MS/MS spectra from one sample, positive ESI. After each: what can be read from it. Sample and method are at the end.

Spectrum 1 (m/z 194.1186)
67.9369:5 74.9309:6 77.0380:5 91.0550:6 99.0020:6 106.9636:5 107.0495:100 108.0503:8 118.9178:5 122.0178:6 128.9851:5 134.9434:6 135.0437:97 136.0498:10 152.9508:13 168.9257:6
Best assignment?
Ion formula C11H16NO2+; adduct and structure open. A better scan would help confirm this. tR 0.0 min.
Peak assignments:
77.0380 C6H5+
91.0550 C7H7+
107.0495 C7H7O+
135.0437 C8H7O2+

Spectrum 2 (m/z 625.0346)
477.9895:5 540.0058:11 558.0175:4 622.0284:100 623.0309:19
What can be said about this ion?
Likely inorganic or metal-containing ion. A better scan would help confirm this. tR 0.2 min.

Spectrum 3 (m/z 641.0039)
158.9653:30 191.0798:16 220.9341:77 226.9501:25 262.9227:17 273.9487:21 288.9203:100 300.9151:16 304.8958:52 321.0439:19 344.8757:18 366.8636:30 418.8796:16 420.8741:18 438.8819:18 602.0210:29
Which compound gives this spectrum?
Likely inorganic or metal-containing ion. tR 0.2 min.

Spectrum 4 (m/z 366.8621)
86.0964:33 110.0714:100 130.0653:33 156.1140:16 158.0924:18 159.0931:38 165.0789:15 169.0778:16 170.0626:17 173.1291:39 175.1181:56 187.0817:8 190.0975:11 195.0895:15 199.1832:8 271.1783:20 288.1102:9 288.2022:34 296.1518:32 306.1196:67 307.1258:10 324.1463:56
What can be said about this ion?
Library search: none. Formula: undetermined. By mass alone: 158.0924 C6H12N3O2+, 130.0653 C9H8N+, 110.0714 C5H8N3+, 86.0964 C5H12N+. Commonly read as 130.0653 (indole methylene), 110.0714 (histidine immonium), 86.0964 (leucine or isoleucine immonium), though other structures fit. tR 3.7 min.

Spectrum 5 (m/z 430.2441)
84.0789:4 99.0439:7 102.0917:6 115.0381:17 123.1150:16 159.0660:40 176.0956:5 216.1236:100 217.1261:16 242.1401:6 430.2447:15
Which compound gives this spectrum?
[M+H]+ of C21H35NO8, probably COC(=O)CCC(=O)OCCN1C(C)(C)CC(OC(=O)CCC(=O)OC)CC1(C)C. tR 4.0 min.
Structure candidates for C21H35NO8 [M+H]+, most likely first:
COC(=O)CCC(=O)OCCN1C(C)(C)CC(OC(=O)CCC(=O)OC)CC1(C)C (78%)
not listed (22%)
Peak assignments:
99.0439 C5H7O2+
102.0917 C5H12NO+
115.0381 C5H7O3+ from *C(=O)CCC(=O)OC
159.0660 C7H11O4+ from *CCOC(=O)CCC(=O)OC
216.1236 C10H18NO4+
430.2447 precursor

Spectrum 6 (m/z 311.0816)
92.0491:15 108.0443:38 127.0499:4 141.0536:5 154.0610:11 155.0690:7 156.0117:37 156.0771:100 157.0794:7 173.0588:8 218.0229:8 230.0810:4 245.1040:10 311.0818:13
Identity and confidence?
[M+H]+ of C12H14N4O4S, probably Sulfadimethoxine, COc1cc(NS(=O)(=O)c2ccc(N)cc2)nc(OC)n1. Class: Benzene and substituted derivatives. tR 4.5 min.
Structure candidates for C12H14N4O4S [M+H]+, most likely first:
Sulfadimethoxine, COc1cc(NS(=O)(=O)c2ccc(N)cc2)nc(OC)n1 (79%)
sulphamoprine, COc1cc(OC)nc(NS(=O)(=O)c2ccc(N)cc2)n1 (9%)
Sulfadoxine, COc1ncnc(NS(=O)(=O)c2ccc(N)cc2)c1OC (5%)
not listed (7%)
Peak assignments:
92.0491 C6H6N+ from *c1ccc(N)cc1
108.0443 C6H6NO+
127.0499 C5H7N2O2+
154.0610 C6H8N3O2+ from *Nc1cc(OC)nc(OC)n1
156.0117 C6H6NO2S+ from *S(=O)(=O)c1ccc(N)cc1
156.0771 C6H10N3O2+ from *Nc1cc(OC)nc(OC)n1
218.0229 C6H8N3O4S+ from *S(=O)(=O)Nc1cc(OC)nc(OC)n1
245.1040 C12H13N4O2+
311.0818 precursor

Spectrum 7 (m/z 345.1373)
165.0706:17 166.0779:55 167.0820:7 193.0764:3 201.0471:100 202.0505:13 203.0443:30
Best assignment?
[M+H]+ of C19H21ClN2O2, probably De(carboxymethoxy) cetirizine acetic acid, O=C(O)CN1CCN(C(c2ccccc2)c2ccc(Cl)cc2)CC1. Class: Benzene and substituted derivatives. tR 5.1 min.
Structure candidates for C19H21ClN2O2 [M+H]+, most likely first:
De(carboxymethoxy) cetirizine acetic acid, O=C(O)CN1CCN(C(c2ccccc2)c2ccc(Cl)cc2)CC1 (78%)
not listed (22%)
Peak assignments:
165.0706 C13H9+
166.0779 C13H10+•
201.0471 C13H10Cl+ from *C(c1ccccc1)c1ccc(Cl)cc1

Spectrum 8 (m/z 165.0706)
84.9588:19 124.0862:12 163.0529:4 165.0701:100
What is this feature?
Ion formula C13H9+; adduct and structure open. Possibly formed in the source. tR 5.1 min.

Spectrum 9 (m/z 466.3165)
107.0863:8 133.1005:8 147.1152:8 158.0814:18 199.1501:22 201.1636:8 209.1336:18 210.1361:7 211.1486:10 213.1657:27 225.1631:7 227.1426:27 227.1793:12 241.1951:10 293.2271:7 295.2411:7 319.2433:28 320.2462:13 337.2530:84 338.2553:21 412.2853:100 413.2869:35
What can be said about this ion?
[M+H]+ of C26H43NO6, probably glycocholic acid, CC(CCC(=O)NCC(=O)O)C1CCC2C3C(O)CC4CC(O)CCC4(C)C3CC(O)C12C. tR 5.3 min.
Structure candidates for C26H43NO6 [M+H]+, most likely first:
glycocholic acid, CC(CCC(=O)NCC(=O)O)C1CCC2C3C(O)CC4CC(O)CCC4(C)C3CC(O)C12C (87%)
not listed (13%)
Peak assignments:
107.0863 C8H11+
133.1005 C10H13+
158.0814 C7H12NO3+ from *C(C)CCC(=O)NCC(=O)O
201.1636 C15H21+
211.1486 C16H19+
225.1631 C17H21+
227.1426 C16H19O+
227.1793 C17H23+
241.1951 C18H25+
319.2433 C24H31+
337.2530 C24H33O+
412.2853 C26H38NO3+

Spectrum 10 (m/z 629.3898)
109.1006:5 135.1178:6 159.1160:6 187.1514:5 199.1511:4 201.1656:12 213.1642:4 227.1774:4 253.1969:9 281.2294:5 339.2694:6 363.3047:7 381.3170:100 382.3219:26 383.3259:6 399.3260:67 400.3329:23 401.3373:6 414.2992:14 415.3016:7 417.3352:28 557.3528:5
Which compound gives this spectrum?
Likely formula C33H56O11 ([M+H]+, ion C33H57O11+). tR 5.5 min.

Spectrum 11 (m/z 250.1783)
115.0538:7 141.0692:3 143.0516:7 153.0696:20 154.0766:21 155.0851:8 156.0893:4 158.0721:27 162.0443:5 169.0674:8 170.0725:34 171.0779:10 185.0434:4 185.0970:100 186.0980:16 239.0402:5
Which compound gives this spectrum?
Best ion formula, uncertain: C13H25NNaO2+. This ion alone may not settle the call. Much of the strong signal is not assigned to this ion. tR 5.6 min.

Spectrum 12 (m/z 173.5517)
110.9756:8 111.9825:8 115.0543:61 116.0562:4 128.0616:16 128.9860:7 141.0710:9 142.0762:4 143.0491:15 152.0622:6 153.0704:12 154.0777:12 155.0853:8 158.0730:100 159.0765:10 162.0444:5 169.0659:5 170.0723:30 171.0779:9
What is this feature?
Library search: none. Formula: undetermined. tR 5.6 min.

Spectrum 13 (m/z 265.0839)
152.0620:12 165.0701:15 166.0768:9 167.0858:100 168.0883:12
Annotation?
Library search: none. Ranked ion formulas (unconfirmed): C15H14NaO3+ (score 0.09, explains 64%). tR 5.7 min.

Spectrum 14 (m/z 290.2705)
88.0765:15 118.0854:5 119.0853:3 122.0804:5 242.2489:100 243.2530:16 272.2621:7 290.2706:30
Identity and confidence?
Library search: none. Ranked ion formulas (unconfirmed): C16H36NO3+ (score 0.79, explains 50%). Top candidate: [M+H]+ of C16H35NO3. Assuming C16H36NO3+: main product ions: 242.2489 C15H32NO+, 122.0804 C4H12NO3+, 118.0854 C5H12NO2+, 88.0765 C4H10NO+. tR 5.8 min.

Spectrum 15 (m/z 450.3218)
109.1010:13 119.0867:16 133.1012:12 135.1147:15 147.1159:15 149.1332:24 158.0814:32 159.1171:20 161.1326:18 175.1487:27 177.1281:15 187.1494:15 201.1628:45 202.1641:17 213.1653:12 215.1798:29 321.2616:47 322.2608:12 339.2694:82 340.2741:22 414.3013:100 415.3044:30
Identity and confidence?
[M+H]+ of C26H43NO5, probably Glycoursodeoxycholic acid, CC(CCC(=O)NCC(=O)O)C1CCC2C3C(O)CC4CC(O)CCC4(C)C3CCC12C. Class: Steroids and steroid derivatives. tR 5.9 min.
Structure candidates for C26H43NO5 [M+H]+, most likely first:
Glycoursodeoxycholic acid, CC(CCC(=O)NCC(=O)O)C1CCC2C3C(O)CC4CC(O)CCC4(C)C3CCC12C (83%)
glycodeoxycholic acid, CC(CCC(=O)NCC(=O)O)C1CCC2C3CCC4CC(O)CCC4(C)C3CC(O)C12C (3%)
not listed (14%)
Peak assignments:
109.1010 C8H13+
133.1012 C10H13+
147.1159 C11H15+
149.1332 C11H17+
158.0814 C7H12NO3+ from *C(C)CCC(=O)NCC(=O)O
159.1171 C12H15+
161.1326 C12H17+
175.1487 C13H19+
177.1281 C12H17O+
215.1798 C16H23+
339.2694 C24H35O+
414.3013 C26H40NO3+

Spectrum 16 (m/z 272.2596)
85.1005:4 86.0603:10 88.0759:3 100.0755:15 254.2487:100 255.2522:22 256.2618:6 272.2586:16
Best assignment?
Likely formula C16H33NO2 ([M+H]+, ion C16H34NO2+). tR 5.9 min.
Structure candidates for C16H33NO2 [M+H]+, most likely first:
CCCCCCCCCCCCN1CCOC(O)C1 (in silico) (11%)
not listed (89%)
Peak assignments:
86.0603 C4H8NO+
100.0755 C5H10NO+
254.2487 C16H32NO+
272.2586 precursor

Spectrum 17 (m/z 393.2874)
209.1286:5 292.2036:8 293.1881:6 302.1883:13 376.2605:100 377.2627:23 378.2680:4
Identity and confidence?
Tentatively CC(C)(C)C(=O)Nc1cc(NC(=O)C(C)(C)C)cc(NC(=O)C(C)(C)C)c1 (C21H33N3O3, [M+NH4]+). Class: Benzene and substituted derivatives. tR 6.1 min.
Structure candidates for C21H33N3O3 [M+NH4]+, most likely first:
CC(C)(C)C(=O)Nc1cc(NC(=O)C(C)(C)C)cc(NC(=O)C(C)(C)C)c1 (67%)
N-[3,5-bis(2-methylbutanoylamino)phenyl]-2-methylbutanamide, CCC(C)C(=O)Nc1cc(NC(=O)C(C)CC)cc(NC(=O)C(C)CC)c1 (5%)
not listed (28%)
Peak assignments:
209.1286 C11H17N2O2+
302.1883 C19H26O3+•
376.2605 C21H34N3O3+

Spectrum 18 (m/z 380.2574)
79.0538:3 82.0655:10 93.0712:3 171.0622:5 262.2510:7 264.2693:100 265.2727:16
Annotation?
Ion formula C18H39NO5P+; adduct and structure open. A better scan would help confirm this. Much of the strong signal is not assigned to this ion. tR 6.4 min.

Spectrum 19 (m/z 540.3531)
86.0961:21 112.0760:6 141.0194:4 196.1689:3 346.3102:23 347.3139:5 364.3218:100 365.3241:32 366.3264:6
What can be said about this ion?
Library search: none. Formula: undetermined. By mass alone: 112.0760 C6H10NO+, 86.0961 C5H12N+. Commonly read as 86.0961 (leucine or isoleucine immonium), though other structures fit. tR 6.6 min.

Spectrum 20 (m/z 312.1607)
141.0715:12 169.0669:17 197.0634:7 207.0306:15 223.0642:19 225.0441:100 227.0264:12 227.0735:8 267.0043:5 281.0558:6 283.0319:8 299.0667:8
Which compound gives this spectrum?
Best ion formula, uncertain: C19H22NO3+. A better scan would help confirm this. tR 6.7 min.

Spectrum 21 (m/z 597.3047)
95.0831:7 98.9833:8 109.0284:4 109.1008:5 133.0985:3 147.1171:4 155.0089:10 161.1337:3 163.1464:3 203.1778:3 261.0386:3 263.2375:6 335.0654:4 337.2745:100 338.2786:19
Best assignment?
A weak lead: LPI 18:2, C27H49O12P, [M+H]+. A better scan would help confirm this. tR 6.7 min.
Peak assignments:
98.9833 H4O4P+
109.0284 C6H5O2+
109.1008 C8H13+
263.2375 C18H31O+
337.2745 C21H37O3+

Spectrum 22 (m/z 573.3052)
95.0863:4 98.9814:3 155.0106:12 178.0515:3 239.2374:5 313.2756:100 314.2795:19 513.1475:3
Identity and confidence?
Best ion formula, uncertain: C25H50O12P+. A better scan would help confirm this. tR 6.9 min.

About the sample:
Species: Homo sapiens
Mass spectrometer: maXis
Material: blood plasma
Clinical group: HIV-, Current MDD
Dataset: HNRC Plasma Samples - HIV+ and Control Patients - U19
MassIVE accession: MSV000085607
